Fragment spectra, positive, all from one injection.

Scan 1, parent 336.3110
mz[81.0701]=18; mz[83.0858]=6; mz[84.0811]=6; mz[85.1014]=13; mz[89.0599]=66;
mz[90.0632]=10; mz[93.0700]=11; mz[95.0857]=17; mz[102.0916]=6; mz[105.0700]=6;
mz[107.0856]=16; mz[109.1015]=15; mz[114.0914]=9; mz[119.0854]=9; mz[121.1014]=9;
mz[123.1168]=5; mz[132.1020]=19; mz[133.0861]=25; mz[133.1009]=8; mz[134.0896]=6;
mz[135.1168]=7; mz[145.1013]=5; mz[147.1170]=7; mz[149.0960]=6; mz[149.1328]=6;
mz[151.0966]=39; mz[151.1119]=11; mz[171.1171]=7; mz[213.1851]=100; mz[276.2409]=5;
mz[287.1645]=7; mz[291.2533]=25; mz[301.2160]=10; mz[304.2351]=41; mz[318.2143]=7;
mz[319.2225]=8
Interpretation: The ion is C18H42NO4+. (p = 1.00). RT 614 s.
Assigned peaks: m/z 291.2533 C16H35O4+ (C2H7N lost); m/z 151.1119 C10H15O+; m/z 151.0966 C6H15O4+; m/z 149.1328 C11H17+; m/z 147.1170 C11H15+; m/z 135.1168 C10H15+; m/z 123.1168 C9H15+; m/z 119.0854 C9H11+; m/z 109.1015 C8H13+; m/z 107.0856 C8H11+; m/z 105.0700 C8H9+; m/z 95.0857 C7H11+; m/z 93.0700 C7H9+; m/z 85.1014 C6H13+; m/z 83.0858 C6H11+; m/z 81.0701 C6H9+

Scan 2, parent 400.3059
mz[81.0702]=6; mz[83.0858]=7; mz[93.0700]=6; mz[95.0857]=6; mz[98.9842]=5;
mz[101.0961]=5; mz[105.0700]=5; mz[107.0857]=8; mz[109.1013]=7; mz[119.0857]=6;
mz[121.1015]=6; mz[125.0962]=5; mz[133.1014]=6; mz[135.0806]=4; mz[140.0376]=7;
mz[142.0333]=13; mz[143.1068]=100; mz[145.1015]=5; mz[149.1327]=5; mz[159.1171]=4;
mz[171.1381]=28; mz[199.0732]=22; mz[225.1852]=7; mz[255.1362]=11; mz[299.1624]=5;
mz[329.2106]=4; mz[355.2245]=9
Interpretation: Ion C22H42NO5+, likely [M+NH4]+ of C22H38O5; structure open. This scan alone may not settle the call. (p = 0.73). RT 614 s.
Assigned peaks: m/z 225.1852 C14H25O2+; m/z 171.1381 C10H19O2+; m/z 159.1171 C12H15+; m/z 149.1327 C11H17+; m/z 143.1068 C8H15O2+; m/z 135.0806 C9H11O+; m/z 125.0962 C8H13O+; m/z 119.0857 C9H11+; m/z 109.1013 C8H13+; m/z 107.0857 C8H11+; m/z 105.0700 C8H9+; m/z 101.0961 C6H13O+; m/z 95.0857 C7H11+; m/z 93.0700 C7H9+; m/z 83.0858 C6H11+; m/z 81.0702 C6H9+

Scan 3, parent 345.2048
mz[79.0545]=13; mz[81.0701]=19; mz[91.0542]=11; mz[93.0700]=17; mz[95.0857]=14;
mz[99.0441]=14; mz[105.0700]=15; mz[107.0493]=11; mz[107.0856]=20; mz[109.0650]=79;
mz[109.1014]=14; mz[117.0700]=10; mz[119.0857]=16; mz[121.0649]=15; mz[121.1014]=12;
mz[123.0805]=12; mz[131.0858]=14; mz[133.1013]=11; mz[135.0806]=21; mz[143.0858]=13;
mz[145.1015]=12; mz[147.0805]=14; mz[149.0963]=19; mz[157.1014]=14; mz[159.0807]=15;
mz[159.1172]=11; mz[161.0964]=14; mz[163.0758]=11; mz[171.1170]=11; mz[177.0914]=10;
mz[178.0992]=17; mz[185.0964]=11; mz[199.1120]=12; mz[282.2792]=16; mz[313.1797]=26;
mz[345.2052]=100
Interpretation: Ion C21H29O4+, likely [M+H]+ of C21H28O4; structure open. (p = 0.85). RT 613 s.
Assigned peaks: m/z 345.2052 precursor; m/z 313.1797 C20H25O3+ (CH4O lost); m/z 199.1120 C14H15O+; m/z 185.0964 C13H13O+; m/z 178.0992 C11H14O2+•; m/z 177.0914 C11H13O2+; m/z 171.1170 C13H15+; m/z 163.0758 C10H11O2+; m/z 161.0964 C11H13O+; m/z 159.1172 C12H15+; m/z 159.0807 C11H11O+; m/z 157.1014 C12H13+; m/z 149.0963 C10H13O+; m/z 147.0805 C10H11O+; m/z 143.0858 C11H11+; m/z 135.0806 C9H11O+; m/z 131.0858 C10H11+; m/z 123.0805 C8H11O+; m/z 121.0649 C8H9O+; m/z 119.0857 C9H11+; m/z 117.0700 C9H9+; m/z 109.1014 C8H13+; m/z 109.0650 C7H9O+; m/z 107.0856 C8H11+; m/z 107.0493 C7H7O+; m/z 105.0700 C8H9+; m/z 99.0441 C5H7O2+; m/z 95.0857 C7H11+; m/z 93.0700 C7H9+; m/z 91.0542 C7H7+; m/z 81.0701 C6H9+; m/z 79.0545 C6H7+

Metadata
Source given for the study: Ocean Environmental Samples
Mass spectrometer: Q Exactive
Sample metadata: method: Q Exactive
Dataset: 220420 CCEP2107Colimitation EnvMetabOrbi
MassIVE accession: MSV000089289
